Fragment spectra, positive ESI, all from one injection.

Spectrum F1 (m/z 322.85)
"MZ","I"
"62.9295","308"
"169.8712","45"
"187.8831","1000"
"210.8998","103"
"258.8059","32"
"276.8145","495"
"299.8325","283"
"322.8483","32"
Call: Reads as inorganic or metal-containing ion. RT 7.1 min.

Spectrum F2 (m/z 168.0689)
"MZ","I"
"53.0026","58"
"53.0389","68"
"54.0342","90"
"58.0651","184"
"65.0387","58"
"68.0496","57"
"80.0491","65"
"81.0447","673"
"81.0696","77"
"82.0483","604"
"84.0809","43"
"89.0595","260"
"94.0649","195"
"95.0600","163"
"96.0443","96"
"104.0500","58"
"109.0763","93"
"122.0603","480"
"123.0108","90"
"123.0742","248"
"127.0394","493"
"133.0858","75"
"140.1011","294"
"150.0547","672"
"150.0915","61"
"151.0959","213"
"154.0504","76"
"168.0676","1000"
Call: By mass alone: 89.0595 C4H9O2+, 58.0651 C3H8N+. No formula scored well. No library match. RT 7.1 min.

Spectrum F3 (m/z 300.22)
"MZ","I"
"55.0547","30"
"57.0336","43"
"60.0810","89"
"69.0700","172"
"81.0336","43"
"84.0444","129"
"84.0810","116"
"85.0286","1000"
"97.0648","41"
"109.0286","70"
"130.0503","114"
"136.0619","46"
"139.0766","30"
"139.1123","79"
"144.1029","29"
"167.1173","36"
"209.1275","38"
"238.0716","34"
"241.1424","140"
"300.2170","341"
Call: By mass alone: 85.0286 C4H5O2+, 84.0810 C5H10N+, 84.0444 C4H6NO+, 69.0700 C5H9+, 60.0810 C3H10N+. No formula scored well. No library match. RT 7.1 min.

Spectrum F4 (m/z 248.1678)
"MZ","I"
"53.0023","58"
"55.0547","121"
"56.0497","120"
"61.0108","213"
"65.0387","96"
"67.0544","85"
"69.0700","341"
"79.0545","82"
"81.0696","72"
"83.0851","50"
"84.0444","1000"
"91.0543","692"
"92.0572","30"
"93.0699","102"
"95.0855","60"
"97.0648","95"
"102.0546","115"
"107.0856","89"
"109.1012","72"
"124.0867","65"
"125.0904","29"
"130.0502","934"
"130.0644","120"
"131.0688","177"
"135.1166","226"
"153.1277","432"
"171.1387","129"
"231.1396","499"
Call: By mass alone: 102.0546 C4H8NO2+, 69.0700 C5H9+, 56.0497 C3H6N+, 55.0547 C4H7+. No formula scored well. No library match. RT 7.1 min.

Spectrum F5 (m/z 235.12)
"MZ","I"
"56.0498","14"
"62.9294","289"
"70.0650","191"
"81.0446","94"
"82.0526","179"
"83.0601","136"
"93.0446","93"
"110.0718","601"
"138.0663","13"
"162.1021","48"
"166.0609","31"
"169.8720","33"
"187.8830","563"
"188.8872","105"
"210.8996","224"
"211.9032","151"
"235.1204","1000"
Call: By mass alone: 110.0718 C5H8N3+, 93.0446 C5H5N2+, 83.0601 C4H7N2+, 81.0446 C4H5N2+, 70.0650 C4H8N+. No formula scored well. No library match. RT 7.1 min.

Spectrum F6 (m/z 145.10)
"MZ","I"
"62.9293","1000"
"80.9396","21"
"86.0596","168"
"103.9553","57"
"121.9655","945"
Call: Reads as inorganic or metal-containing ion. RT 7.1 min.

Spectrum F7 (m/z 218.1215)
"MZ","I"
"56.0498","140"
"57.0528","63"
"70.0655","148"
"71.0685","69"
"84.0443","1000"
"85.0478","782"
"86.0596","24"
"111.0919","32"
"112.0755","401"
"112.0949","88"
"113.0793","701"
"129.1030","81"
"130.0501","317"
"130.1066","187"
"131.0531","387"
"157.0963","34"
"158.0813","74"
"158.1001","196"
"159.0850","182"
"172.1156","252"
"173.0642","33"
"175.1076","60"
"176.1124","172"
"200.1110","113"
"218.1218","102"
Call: Ion formula C9H17N2O4+; adduct and structure open. What was isolated is the M+1 isotope of that ion. RT 7.1 min.

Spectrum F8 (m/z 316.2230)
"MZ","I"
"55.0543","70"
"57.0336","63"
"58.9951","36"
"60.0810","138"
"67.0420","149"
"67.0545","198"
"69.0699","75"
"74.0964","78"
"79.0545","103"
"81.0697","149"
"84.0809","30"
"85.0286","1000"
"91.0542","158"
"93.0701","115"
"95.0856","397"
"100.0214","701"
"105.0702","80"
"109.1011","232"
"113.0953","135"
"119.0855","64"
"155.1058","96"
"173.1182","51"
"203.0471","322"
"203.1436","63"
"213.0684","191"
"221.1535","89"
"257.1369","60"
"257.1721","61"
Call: By mass alone: 119.0855 C9H11+, 109.1011 C8H13+, 105.0702 C8H9+, 95.0856 C7H11+, 93.0701 C7H9+, 91.0542 C7H7+, 85.0286 C4H5O2+, 81.0697 C6H9+, 79.0545 C6H7+, 74.0964 C4H12N+, 69.0699 C5H9+, 67.0545 C5H7+, 60.0810 C3H10N+, 57.0336 C3H5O+, 55.0543 C4H7+. No formula scored well. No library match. RT 7.1 min.

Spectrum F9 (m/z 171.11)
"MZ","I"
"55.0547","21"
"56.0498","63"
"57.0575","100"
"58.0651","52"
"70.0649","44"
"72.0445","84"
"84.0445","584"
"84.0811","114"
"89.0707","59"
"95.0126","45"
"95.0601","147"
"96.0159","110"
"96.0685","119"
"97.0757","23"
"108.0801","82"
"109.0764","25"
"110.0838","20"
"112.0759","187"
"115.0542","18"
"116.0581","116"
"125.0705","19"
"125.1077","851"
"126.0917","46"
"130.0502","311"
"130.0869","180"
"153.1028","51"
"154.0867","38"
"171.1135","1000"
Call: By mass alone: 95.0601 C5H7N2+, 89.0707 C3H9N2O+, 58.0651 C3H8N+. No formula scored well. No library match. RT 7.1 min.

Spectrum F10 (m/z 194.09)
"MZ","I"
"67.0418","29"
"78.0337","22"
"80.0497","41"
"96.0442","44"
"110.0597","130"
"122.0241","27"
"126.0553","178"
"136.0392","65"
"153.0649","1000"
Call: By mass alone: 126.0553 C6H8NO2+, 110.0597 C6H8NO+. No formula scored well. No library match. RT 7.1 min.

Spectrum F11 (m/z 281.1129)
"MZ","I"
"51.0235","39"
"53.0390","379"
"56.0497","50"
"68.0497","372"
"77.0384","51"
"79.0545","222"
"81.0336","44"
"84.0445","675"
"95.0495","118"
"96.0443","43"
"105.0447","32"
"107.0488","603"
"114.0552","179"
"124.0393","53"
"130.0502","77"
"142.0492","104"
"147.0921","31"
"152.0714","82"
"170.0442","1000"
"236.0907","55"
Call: By mass alone: 130.0502 C5H8NO3+, 124.0393 C6H6NO2+, 114.0552 C5H8NO2+, 107.0488 C7H7O+, 95.0495 C6H7O+, 84.0445 C4H6NO+, 79.0545 C6H7+, 77.0384 C6H5+, 68.0497 C4H6N+, 53.0390 C4H5+. No formula scored well. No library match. RT 7.1 min.

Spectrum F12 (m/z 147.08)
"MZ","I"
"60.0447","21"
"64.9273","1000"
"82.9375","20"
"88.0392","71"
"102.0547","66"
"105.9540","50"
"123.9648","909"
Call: Reads as inorganic or metal-containing ion. RT 7.1 min.

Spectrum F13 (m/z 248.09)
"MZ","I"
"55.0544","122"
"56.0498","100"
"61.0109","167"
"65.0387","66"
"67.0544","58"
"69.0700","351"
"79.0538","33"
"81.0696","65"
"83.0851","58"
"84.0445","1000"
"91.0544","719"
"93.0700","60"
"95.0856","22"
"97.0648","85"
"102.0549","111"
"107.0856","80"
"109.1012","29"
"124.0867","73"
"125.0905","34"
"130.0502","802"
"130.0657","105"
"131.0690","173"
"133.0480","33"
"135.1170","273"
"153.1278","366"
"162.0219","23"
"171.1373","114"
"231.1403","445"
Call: By mass alone: 130.0502 C5H8NO3+, 124.0867 C6H10N3+, 107.0856 C8H11+, 102.0549 C4H8NO2+, 97.0648 C6H9O+, 93.0700 C7H9+, 91.0544 C7H7+, 84.0445 C4H6NO+, 83.0851 C6H11+, 81.0696 C6H9+, 69.0700 C5H9+, 67.0544 C5H7+, 65.0387 C5H5+, 56.0498 C3H6N+, 55.0544 C4H7+. No formula scored well. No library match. RT 7.1 min.

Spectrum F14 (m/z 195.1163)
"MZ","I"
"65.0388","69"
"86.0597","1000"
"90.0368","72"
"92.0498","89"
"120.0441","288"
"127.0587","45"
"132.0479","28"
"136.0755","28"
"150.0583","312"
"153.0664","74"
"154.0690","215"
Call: By mass alone: 65.0388 C5H5+. No formula scored well. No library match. RT 7.1 min.

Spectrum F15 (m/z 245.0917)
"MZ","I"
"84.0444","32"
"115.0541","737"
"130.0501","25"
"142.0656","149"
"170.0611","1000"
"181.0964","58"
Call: By mass alone: 142.0656 C10H8N+, 115.0541 C9H7+. No formula scored well. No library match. RT 7.1 min.

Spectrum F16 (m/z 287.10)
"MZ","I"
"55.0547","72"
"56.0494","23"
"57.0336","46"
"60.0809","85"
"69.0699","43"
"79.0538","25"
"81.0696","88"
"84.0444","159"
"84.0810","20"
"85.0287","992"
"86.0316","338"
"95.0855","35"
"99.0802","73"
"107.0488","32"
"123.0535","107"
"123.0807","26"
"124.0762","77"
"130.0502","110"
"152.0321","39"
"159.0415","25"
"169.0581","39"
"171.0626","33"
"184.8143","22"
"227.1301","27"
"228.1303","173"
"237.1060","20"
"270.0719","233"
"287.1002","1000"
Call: By mass alone: 130.0502 C5H8NO3+, 124.0762 C7H10NO+, 99.0802 C6H11O+, 85.0287 C4H5O2+, 84.0444 C4H6NO+, 81.0696 C6H9+, 60.0809 C3H10N+, 55.0547 C4H7+. No formula scored well. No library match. RT 7.1 min.

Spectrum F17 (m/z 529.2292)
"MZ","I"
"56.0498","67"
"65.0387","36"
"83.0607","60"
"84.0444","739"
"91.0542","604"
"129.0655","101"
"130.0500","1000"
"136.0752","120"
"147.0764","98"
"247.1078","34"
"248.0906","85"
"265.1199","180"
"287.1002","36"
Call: By mass alone: 147.0764 C5H11N2O3+, 130.0500 C5H8NO3+, 129.0655 C5H9N2O2+, 91.0542 C7H7+, 84.0444 C4H6NO+, 83.0607 C4H7N2+, 56.0498 C3H6N+. No formula scored well. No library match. RT 7.1 min.

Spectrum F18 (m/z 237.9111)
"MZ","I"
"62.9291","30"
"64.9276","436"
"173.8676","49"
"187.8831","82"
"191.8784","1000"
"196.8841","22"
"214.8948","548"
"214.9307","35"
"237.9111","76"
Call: Reads as inorganic or metal-containing ion. RT 7.1 min.

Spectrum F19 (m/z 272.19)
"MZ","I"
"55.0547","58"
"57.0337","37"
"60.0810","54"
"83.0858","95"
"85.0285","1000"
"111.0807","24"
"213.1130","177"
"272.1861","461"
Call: By mass alone: 83.0858 C6H11+, 60.0810 C3H10N+, 55.0547 C4H7+. No formula scored well. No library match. RT 7.1 min.

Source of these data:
Source: Homo sapiens
Acquired on: Q Exactive
Study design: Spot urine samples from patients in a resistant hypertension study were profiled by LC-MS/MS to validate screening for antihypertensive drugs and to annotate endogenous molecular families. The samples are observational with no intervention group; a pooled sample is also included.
Clinical group: resistant hypertension patients
Material: urine
Smoking: NonSmoker
Extract: chloroform/methanol/water (1:3:1)
Method: pHILIC, Q Exactive, positive mode MS/MS
Project: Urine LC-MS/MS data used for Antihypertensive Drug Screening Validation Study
